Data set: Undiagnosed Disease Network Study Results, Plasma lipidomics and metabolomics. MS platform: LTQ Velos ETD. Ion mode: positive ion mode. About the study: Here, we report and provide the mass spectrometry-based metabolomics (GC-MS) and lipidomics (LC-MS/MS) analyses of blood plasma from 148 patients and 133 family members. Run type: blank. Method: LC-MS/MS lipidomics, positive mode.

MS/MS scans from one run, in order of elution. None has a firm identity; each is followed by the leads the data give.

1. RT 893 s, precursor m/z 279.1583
#1 mz 128.9536 intens 27
#2 mz 149.0232 intens 999 C8H5O3+
#3 mz 220.9701 intens 17
#4 mz 262.1800 intens 65
Annotation: C16H23O4+; most likely C16H22O4 as [M+H]+. No structure assigned. Likely class: Benzene and substituted derivatives. (p = 0.98).
Candidates for C16H22O4 [M+H]+, with the chance of each: Dibutyl phthalate, CCCCOC(=O)c1ccccc1C(=O)OCCCC 0.30; Diisobutyl phthalate, CC(C)COC(=O)c1ccccc1C(=O)OCC(C)C 0.11; MEHP, CCCCC(CC)COC(=O)c1ccccc1C(=O)O 0.07; Octyl hydrogen phthalate, CCCCCCCCOC(=O)c1ccccc1C(=O)O 0.05; something else 0.47

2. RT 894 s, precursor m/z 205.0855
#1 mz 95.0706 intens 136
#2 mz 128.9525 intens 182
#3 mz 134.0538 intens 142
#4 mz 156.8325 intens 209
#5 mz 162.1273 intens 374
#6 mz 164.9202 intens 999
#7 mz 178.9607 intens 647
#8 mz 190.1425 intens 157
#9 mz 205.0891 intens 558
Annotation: Reads as inorganic or metal-containing ion. A better scan would help confirm this. (p = 0.75)

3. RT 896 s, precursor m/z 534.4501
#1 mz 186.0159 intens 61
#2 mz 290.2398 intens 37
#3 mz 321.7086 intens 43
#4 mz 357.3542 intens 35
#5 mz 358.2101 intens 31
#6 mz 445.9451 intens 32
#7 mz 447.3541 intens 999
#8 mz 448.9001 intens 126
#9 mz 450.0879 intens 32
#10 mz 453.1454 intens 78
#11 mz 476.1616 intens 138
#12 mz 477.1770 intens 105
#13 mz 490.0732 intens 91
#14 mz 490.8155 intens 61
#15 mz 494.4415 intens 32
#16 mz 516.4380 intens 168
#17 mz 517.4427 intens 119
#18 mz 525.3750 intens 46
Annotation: Ion formula probably C33H60NO4+. Some main peaks are unassigned, so the spectrum may be mixed.

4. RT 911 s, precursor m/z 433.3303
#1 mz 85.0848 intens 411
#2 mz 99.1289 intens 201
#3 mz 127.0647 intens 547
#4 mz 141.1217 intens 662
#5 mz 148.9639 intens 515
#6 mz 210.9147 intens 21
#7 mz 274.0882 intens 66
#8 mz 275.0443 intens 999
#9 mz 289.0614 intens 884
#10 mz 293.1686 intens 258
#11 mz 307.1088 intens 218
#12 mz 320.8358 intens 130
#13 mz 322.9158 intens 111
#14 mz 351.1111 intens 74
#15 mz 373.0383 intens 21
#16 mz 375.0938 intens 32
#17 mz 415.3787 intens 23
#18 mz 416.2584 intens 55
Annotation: Ion formula probably C27H45O4+. A better scan would help confirm this. Some main peaks are unassigned, so the spectrum may be mixed.

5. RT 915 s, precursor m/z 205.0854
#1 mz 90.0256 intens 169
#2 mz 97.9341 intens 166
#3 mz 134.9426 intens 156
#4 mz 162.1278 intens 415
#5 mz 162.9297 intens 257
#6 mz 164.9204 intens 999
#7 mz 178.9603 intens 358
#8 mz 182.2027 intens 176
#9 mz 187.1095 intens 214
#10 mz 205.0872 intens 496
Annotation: Ion formula probably C12H13O3+. A better scan would help confirm this.

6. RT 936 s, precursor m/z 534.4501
#1 mz 349.2333 intens 35
#2 mz 358.2556 intens 33
#3 mz 364.2352 intens 28
#4 mz 382.3632 intens 34
#5 mz 392.1902 intens 29
#6 mz 401.0532 intens 35
#7 mz 447.3706 intens 999 C28H49NO3+•
#8 mz 449.1391 intens 86
#9 mz 452.8568 intens 72
#10 mz 471.3647 intens 32
#11 mz 474.1940 intens 48
#12 mz 475.0986 intens 49
#13 mz 476.1158 intens 113
#14 mz 481.8551 intens 51
#15 mz 491.1593 intens 49
#16 mz 517.2826 intens 174
#17 mz 523.0875 intens 59
#18 mz 525.4622 intens 48
Annotation: Ion formula probably C33H60NO4+. A better scan would help confirm this. (p = 0.71)

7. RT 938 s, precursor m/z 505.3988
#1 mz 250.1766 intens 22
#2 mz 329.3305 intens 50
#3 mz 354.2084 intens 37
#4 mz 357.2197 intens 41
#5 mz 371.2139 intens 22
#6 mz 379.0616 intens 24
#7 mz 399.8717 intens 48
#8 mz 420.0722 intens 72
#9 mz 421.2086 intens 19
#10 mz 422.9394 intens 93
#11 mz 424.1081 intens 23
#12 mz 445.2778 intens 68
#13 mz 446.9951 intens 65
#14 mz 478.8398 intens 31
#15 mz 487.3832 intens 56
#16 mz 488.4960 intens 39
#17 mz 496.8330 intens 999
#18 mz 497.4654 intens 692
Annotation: Ion formula probably C30H53N2O4+. A better scan would help confirm this. Some main peaks are unassigned, so the spectrum may be mixed.

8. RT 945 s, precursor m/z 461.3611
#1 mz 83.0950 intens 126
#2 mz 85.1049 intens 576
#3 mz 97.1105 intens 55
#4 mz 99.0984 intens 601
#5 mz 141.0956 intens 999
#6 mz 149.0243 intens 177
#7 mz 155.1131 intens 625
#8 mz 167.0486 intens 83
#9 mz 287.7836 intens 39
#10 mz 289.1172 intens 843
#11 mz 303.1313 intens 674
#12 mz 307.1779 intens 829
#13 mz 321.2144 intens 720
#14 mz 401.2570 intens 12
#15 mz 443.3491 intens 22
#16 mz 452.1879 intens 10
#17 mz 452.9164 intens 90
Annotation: Ion formula probably C29H49O4+. A better scan would help confirm this. Some main peaks are unassigned, so the spectrum may be mixed.

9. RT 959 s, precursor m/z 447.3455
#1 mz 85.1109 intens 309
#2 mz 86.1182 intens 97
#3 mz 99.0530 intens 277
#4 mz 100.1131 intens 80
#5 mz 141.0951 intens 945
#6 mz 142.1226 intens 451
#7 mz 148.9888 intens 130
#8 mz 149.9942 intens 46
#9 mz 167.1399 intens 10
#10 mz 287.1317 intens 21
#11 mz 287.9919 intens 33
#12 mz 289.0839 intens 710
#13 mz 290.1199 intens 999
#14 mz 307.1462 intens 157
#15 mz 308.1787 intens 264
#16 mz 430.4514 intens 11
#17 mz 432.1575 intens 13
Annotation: Ion formula probably C28H47O4+. A better scan would help confirm this. Some main peaks are unassigned, so the spectrum may be mixed.

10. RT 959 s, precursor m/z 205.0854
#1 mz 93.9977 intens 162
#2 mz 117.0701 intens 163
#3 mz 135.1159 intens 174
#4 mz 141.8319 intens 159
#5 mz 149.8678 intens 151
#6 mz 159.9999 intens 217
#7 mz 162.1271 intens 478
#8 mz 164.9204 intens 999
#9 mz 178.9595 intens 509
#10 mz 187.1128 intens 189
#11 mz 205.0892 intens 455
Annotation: Reads as inorganic or metal-containing ion. A better scan would help confirm this. (p = 0.73)

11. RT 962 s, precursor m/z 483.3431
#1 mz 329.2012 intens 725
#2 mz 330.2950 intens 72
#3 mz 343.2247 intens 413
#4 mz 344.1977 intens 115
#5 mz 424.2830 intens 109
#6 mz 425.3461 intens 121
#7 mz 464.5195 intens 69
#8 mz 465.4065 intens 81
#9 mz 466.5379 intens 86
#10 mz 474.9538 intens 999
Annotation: Ion formula probably C29H48NaO4+. This ion alone may not settle the call.

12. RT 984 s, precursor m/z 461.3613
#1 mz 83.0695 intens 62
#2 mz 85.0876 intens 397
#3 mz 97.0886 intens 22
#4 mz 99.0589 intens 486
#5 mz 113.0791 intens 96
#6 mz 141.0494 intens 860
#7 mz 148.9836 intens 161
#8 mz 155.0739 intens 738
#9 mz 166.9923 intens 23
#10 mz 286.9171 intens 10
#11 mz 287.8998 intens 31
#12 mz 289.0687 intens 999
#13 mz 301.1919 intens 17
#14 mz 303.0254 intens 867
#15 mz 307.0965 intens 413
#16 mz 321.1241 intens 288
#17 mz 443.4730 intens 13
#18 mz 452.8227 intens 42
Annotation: Ion formula probably C29H49O4+. A better scan would help confirm this. Some main peaks are unassigned, so the spectrum may be mixed.

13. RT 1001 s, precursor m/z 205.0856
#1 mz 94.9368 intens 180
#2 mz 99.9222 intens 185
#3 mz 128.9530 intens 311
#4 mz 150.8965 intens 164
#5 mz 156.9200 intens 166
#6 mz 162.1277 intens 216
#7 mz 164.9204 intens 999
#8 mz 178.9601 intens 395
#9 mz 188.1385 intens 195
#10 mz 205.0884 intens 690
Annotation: Ion formula probably C12H13O3+. A better scan would help confirm this.

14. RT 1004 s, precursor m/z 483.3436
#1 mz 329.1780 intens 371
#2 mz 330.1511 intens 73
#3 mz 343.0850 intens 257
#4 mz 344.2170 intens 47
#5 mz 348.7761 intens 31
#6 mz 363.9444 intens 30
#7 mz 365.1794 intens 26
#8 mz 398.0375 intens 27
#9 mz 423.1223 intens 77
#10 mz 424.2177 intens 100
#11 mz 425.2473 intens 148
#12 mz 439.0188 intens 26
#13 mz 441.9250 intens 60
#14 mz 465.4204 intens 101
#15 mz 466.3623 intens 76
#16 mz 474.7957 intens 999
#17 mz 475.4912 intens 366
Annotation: Composition C29H48NaO4+; not identified further. This ion alone may not settle the call.

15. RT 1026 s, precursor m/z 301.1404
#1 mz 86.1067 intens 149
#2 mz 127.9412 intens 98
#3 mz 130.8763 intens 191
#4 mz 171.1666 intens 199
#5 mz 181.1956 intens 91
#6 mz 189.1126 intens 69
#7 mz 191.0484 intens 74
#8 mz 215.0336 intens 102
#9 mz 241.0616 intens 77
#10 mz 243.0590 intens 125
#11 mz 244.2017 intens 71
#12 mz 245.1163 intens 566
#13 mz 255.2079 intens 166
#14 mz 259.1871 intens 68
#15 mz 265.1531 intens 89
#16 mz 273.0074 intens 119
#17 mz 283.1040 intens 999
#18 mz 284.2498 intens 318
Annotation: Ion formula probably C16H22NaO4+. Some main peaks are unassigned, so the spectrum may be mixed.
